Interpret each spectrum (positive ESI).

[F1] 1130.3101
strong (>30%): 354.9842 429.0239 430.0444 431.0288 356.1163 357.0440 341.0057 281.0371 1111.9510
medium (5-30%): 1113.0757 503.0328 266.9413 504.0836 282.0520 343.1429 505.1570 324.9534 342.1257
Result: Reads as siloxane background ion. This scan alone may not settle the call. RT 25.5 min.

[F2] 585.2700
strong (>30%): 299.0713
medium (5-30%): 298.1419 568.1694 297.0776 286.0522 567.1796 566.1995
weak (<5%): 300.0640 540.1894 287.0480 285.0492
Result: Ion formula probably C33H37N4O6+. This scan alone may not settle the call. RT 2.3 min.
Fragment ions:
  m/z 299.0713 C20H11O3+

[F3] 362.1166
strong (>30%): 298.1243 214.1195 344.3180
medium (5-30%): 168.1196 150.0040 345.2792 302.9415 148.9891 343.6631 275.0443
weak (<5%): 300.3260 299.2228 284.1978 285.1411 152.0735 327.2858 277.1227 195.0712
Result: Ion formula C17H20N3O4S+; adduct and structure open. This scan alone may not settle the call. RT 3.4 min.

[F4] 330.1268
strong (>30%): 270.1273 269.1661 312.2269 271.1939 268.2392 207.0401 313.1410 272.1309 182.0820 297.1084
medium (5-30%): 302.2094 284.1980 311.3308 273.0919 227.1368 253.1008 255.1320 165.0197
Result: Ion formula C17H20N3O2S+; adduct and structure open. This scan alone may not settle the call. Some main peaks are unassigned, so the spectrum may be mixed. RT 3.4 min.

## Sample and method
Organism or sample type: Homo sapiens
Instrument: LTQ Velos ETD
Clinical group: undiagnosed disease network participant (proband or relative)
Method: LC-MS/MS lipidomics, positive mode
Material: blood plasma
Data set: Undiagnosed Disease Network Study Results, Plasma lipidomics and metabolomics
